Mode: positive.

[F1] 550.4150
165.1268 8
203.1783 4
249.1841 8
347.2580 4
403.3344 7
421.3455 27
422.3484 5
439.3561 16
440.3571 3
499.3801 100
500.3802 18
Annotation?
C32H56NO6+; most likely C32H52O6 as [M+NH4]+. No structure assigned. tR 8.9 min.

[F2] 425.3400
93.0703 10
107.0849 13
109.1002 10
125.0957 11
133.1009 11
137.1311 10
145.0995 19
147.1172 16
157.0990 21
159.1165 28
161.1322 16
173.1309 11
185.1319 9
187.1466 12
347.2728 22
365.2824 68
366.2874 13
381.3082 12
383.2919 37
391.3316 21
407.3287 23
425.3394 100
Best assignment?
Best ion formula, uncertain: C29H45O2+. tR 9.0 min.
Fragment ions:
425.3394: C29H45O2+ (precursor)
407.3287: C29H43O+ (loss of H2O)
383.2919: C26H39O2+ (loss of C3H6)
365.2824: C26H37O+ (loss of C3H8O)
347.2728: C26H35+ (loss of C3H10O2)
187.1466: C14H19+
185.1319: C14H17+
173.1309: C13H17+
159.1165: C12H15+
157.0990: C12H13+
147.1172: C11H15+
145.0995: C11H13+
137.1311: C10H17+
125.0957: C8H13O+
109.1002: C8H13+
107.0849: C8H11+
93.0703: C7H9+

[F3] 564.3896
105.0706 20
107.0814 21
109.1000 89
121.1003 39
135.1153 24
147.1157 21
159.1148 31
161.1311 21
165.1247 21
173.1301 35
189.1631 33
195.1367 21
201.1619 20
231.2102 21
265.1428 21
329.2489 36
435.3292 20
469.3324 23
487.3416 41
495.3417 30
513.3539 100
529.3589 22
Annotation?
Best ion formula, uncertain: C32H54NO7+. A better scan would help confirm this. tR 9.3 min.
Fragment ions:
487.3416: C30H47O5+ (loss of C2H7NO2)
469.3324: C30H45O4+ (loss of C2H9NO3)
329.2489: C22H33O2+
265.1428: C15H21O4+
231.2102: C17H27+
201.1619: C15H21+
195.1367: C12H19O2+
189.1631: C14H21+
173.1301: C13H17+
159.1148: C12H15+
147.1157: C11H15+
135.1153: C10H15+
109.1000: C8H13+
105.0706: C8H9+

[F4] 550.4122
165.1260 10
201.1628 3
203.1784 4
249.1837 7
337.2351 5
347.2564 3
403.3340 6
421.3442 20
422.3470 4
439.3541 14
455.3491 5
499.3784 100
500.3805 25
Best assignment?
C32H56NO6+; most likely C32H52O6 as [M+NH4]+. No structure assigned. tR 8.8 min.

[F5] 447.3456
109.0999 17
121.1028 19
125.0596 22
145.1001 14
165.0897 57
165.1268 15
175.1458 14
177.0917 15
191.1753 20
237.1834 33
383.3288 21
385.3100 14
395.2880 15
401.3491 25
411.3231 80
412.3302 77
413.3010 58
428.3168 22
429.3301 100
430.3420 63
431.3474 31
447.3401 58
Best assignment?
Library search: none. No confident formula. Neutral losses: 2 H2O to 411.3231, CH2O2 + H2O to 383.3288. tR 9.2 min.

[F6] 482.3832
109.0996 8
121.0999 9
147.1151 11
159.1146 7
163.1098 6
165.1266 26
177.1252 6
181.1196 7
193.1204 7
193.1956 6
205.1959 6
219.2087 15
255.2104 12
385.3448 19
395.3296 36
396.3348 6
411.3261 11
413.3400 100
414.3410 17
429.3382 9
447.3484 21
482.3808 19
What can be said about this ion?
C28H52NO5+; most likely C28H48O5 as [M+NH4]+. No structure assigned. tR 9.0 min.

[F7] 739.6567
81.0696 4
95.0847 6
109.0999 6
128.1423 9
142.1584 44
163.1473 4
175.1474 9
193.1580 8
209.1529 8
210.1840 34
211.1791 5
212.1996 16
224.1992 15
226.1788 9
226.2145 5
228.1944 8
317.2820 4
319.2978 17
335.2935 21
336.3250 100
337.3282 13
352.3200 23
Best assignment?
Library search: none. Candidate ion formulas, none certain: C44H87N2O6+ (score 0.16, explains 95%). Low-mass fragments fit 142.1584 C9H20N+, 128.1423 C8H18N+. tR 9.4 min.

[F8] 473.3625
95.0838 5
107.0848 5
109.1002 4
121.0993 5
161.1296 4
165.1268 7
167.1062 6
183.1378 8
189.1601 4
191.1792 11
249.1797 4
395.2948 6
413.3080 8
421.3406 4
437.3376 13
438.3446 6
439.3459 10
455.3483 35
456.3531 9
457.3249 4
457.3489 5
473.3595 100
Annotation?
Composition C30H49O4+; not identified further. A better scan would help confirm this. tR 9.3 min.
Fragment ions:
473.3595: C30H49O4+ (precursor)
457.3249: C29H45O4+ (loss of CH4)
455.3483: C30H47O3+ (loss of H2O)
437.3376: C30H45O2+ (loss of 2 H2O)
413.3080: C27H41O3+ (loss of C3H8O)
395.2948: C27H39O2+ (loss of C3H10O2)
191.1792: C14H23+
183.1378: C11H19O2+
167.1062: C10H15O2+
165.1268: C11H17O+
109.1002: C8H13+
107.0848: C8H11+
95.0838: C7H11+

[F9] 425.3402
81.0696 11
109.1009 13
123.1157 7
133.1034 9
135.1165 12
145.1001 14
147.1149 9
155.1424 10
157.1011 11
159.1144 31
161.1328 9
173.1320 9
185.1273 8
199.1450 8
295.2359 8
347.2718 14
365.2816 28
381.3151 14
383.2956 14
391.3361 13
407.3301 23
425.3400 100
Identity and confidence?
Composition C29H45O2+; not identified further. A better scan would help confirm this. tR 8.9 min.
Fragment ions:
425.3400: C29H45O2+ (precursor)
407.3301: C29H43O+ (loss of H2O)
383.2956: C26H39O2+ (loss of C3H6)
381.3151: C27H41O+ (loss of C2H4O)
365.2816: C26H37O+ (loss of C3H8O)
347.2718: C26H35+ (loss of C3H10O2)
173.1320: C13H17+
157.1011: C12H13+
155.1424: C10H19O+
147.1149: C11H15+
145.1001: C11H13+
135.1165: C10H15+
123.1157: C9H15+
109.1009: C8H13+
81.0696: C6H9+

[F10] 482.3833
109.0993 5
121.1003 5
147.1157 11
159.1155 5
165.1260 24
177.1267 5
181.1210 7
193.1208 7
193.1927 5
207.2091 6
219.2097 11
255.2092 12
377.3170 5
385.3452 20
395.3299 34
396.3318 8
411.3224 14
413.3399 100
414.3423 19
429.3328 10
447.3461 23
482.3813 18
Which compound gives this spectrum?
C28H52NO5+; most likely C28H48O5 as [M+NH4]+. No structure assigned. tR 9.1 min.

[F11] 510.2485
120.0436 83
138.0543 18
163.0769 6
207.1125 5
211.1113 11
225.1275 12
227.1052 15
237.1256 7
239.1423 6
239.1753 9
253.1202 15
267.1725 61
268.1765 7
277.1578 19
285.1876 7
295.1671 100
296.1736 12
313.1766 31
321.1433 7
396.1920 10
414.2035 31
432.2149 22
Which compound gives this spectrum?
C29H36NO7+; most likely C29H35NO7 as [M+H]+. No structure assigned. Likely class: Prenol lipids. tR 9.0 min.
Fragment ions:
432.2149: C27H30NO4+ (loss of C2H6O3)
414.2035: C27H28NO3+ (loss of C2H8O4)
313.1766: C20H25O3+
295.1671: C20H23O2+
285.1876: C19H25O2+
277.1578: C20H21O+
267.1725: C19H23O+
253.1202: C17H17O2+
239.1423: C17H19O+
237.1256: C17H17O+
227.1052: C15H15O2+
225.1275: C16H17O+
211.1113: C15H15O+
163.0769: C10H11O2+
138.0543: C7H8NO2+
120.0436: C7H6NO+

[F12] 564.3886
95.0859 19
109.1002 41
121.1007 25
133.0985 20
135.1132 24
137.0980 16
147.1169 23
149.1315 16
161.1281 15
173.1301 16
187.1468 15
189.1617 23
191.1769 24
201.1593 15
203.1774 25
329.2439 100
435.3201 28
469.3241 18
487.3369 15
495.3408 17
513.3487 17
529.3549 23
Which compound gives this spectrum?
Best ion formula, uncertain: C32H54NO7+. A better scan would help confirm this. tR 8.8 min.
Fragment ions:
529.3549: C32H49O6+ (loss of H2O + NH3)
487.3369: C30H47O5+ (loss of C2H7NO2)
329.2439: C22H33O2+
203.1774: C15H23+
191.1769: C14H23+
189.1617: C14H21+
187.1468: C14H19+
173.1301: C13H17+
147.1169: C11H15+
109.1002: C8H13+
95.0859: C7H11+

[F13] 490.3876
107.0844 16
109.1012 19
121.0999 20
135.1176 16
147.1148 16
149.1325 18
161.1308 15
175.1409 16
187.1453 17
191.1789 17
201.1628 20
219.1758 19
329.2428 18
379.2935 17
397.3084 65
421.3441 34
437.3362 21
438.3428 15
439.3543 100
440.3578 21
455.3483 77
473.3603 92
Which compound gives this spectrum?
Best ion formula, uncertain: C30H52NO4+. tR 9.3 min.
Fragment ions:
473.3603: C30H49O4+ (loss of NH3)
455.3483: C30H47O3+ (loss of H2O + NH3)
437.3362: C30H45O2+ (loss of 2 H2O + NH3)
397.3084: C27H41O2+ (loss of C3H11NO2)
219.1758: C15H23O+
201.1628: C15H21+
191.1789: C14H23+
147.1148: C11H15+
135.1176: C10H15+
109.1012: C8H13+
107.0844: C8H11+

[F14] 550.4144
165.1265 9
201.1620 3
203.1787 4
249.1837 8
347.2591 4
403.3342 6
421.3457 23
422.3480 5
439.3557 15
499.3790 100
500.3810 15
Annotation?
C32H56NO6+; most likely C32H52O6 as [M+NH4]+. No structure assigned. tR 8.9 min.

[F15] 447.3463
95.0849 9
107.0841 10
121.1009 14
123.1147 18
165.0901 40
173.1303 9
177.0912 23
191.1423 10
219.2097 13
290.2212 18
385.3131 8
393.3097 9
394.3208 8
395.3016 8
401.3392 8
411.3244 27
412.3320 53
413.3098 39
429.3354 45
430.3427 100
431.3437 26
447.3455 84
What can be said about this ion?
Best ion formula, uncertain: C28H47O4+. tR 9.3 min.
Structure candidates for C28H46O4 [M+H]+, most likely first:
0.15 3,5,9-Trihydroxyergost-7-en-6-one, CC(C)C(C)CCC(C)C1CCC2C3=CC(=O)C4(O)CC(O)CCC4(C)C3(O)CCC21C
0.11 CC(C)C(C)CCC(C)C1CCC(C2=CC(O)C3CC(O)CCC3(C)C2=O)C1(C)CC=O
0.74 none of these
Fragment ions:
447.3455: C28H47O4+ (precursor)
429.3354: C28H45O3+ (loss of H2O)
411.3244: C28H43O2+ (loss of 2 H2O)
401.3392: C27H45O2+ (loss of CH2O2)
393.3097: C28H41O+ (loss of 3 H2O)
385.3131: C26H41O2+ (loss of C2H6O2)
219.2097: C16H27+
191.1423: C13H19O+
177.0912: C11H13O2+
173.1303: C13H17+
165.0901: C10H13O2+
123.1147: C9H15+
107.0841: C8H11+
95.0849: C7H11+

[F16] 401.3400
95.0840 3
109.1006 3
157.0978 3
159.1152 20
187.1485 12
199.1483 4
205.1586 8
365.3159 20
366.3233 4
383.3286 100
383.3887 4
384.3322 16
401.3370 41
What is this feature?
C27H45O2+; most likely C27H44O2 as [M+H]+. No structure assigned. tR 9.6 min.
Structure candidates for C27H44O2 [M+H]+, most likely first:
0.36 alfacalcidol, C=C1C(=CC=C2CCCC3(C)C2CCC3C(C)CCCC(C)C)CC(O)CC1O
0.08 7-Dehydrocholesterol 5,6-oxide, CC(C)CCCC(C)C1CCC2C3=CC4OC45CC(O)CCC5(C)C3CCC21C
0.08 Cholesta-5,7-diene-1,3-diol, CC(C)CCCC(C)C1CCC2C3=CC=C4CC(O)CC(O)C4(C)C3CCC21C
0.05 cholesta-5,7-dien-3beta,4beta-diol, CC(C)CCCC(C)C1CCC2C3=CC=C4C(O)C(O)CCC4(C)C3CCC21C
0.05 CC(C)CCCC(C)C1CCC2C3=CCC4CC(O)CCC4(C)C34OC4CC21C
0.38 none of these
Fragment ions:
401.3370: C27H45O2+ (precursor)
383.3286: C27H43O+ (loss of H2O)
365.3159: C27H41+ (loss of 2 H2O)
205.1586: C14H21O+
187.1485: C14H19+
159.1152: C12H15+

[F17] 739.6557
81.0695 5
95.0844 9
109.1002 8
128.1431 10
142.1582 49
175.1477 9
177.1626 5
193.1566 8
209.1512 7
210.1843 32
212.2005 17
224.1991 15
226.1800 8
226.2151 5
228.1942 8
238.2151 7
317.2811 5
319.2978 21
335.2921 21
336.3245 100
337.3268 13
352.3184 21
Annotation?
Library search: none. Candidate ion formulas, none certain: C44H87N2O6+ (score 0.20, explains 95%). Low-mass fragments fit 142.1582 C9H20N+, 128.1431 C8H18N+. tR 9.4 min.

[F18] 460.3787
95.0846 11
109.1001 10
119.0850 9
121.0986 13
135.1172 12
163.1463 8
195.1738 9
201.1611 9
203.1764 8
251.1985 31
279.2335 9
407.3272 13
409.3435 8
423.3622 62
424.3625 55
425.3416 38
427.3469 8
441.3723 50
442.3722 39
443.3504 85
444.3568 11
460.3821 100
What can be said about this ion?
Composition C29H50NO3+; not identified further. A better scan would help confirm this. tR 9.2 min.
Fragment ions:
460.3821: C29H50NO3+ (precursor)
443.3504: C29H47O3+ (loss of NH3)
442.3722: C29H48NO2+ (loss of H2O)
425.3416: C29H45O2+ (loss of H2O + NH3)
407.3272: C29H43O+ (loss of 2 H2O + NH3)
279.2335: C18H31O2+
251.1985: C16H27O2+
201.1611: C15H21+
195.1738: C13H23O+
163.1463: C12H19+
135.1172: C10H15+
119.0850: C9H11+
109.1001: C8H13+
95.0846: C7H11+

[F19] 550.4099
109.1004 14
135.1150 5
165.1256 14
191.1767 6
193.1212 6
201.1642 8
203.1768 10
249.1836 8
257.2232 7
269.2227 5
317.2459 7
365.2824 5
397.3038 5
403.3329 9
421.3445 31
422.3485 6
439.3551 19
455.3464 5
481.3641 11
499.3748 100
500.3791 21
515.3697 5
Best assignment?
C32H56NO6+; most likely C32H52O6 as [M+NH4]+. No structure assigned. tR 9.3 min.

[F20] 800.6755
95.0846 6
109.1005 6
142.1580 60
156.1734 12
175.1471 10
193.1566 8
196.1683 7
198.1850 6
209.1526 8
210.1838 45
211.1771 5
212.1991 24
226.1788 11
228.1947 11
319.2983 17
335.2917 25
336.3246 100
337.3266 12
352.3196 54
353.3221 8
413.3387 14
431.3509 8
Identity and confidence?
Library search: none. No confident formula. Low-mass fragments fit 156.1734 C10H22N+, 142.1580 C9H20N+. tR 9.5 min.

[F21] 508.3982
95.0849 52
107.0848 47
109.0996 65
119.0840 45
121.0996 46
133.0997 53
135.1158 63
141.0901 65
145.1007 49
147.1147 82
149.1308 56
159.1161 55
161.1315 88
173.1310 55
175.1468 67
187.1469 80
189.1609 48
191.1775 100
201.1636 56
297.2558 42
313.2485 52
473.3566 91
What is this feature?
C30H54NO5+; most likely C30H50O5 as [M+NH4]+. No structure assigned. A better scan would help confirm this. tR 9.2 min.
Fragment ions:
473.3566: C30H49O4+ (loss of H2O + NH3)
201.1636: C15H21+
191.1775: C14H23+
187.1469: C14H19+
175.1468: C13H19+
173.1310: C13H17+
159.1161: C12H15+
147.1147: C11H15+
145.1007: C11H13+
141.0901: C8H13O2+
135.1158: C10H15+
119.0840: C9H11+
109.0996: C8H13+
107.0848: C8H11+
95.0849: C7H11+

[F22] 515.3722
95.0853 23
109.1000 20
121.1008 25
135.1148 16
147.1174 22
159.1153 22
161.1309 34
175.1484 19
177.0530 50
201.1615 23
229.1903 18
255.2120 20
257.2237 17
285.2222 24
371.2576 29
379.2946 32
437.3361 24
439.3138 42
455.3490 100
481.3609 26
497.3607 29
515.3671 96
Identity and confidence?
Best ion formula, uncertain: C32H51O5+. tR 8.8 min.
Fragment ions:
515.3671: C32H51O5+ (precursor)
497.3607: C32H49O4+ (loss of H2O)
455.3490: C30H47O3+ (loss of C2H4O2)
437.3361: C30H45O2+ (loss of C2H6O3)
379.2946: C27H39O+
371.2576: C24H35O3+
285.2222: C20H29O+
257.2237: C19H29+
255.2120: C19H27+
201.1615: C15H21+
177.0530: C10H9O3+
175.1484: C13H19+
159.1153: C12H15+
147.1174: C11H15+
135.1148: C10H15+
109.1000: C8H13+
95.0853: C7H11+

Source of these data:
Sample origin: Euphorbia milii
Instrument: Maxis II q-TOF
Preparation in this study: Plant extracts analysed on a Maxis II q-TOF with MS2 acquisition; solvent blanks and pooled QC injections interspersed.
Data set: Various plant parts
Keywords: Euphorbia, LC-MS
MassIVE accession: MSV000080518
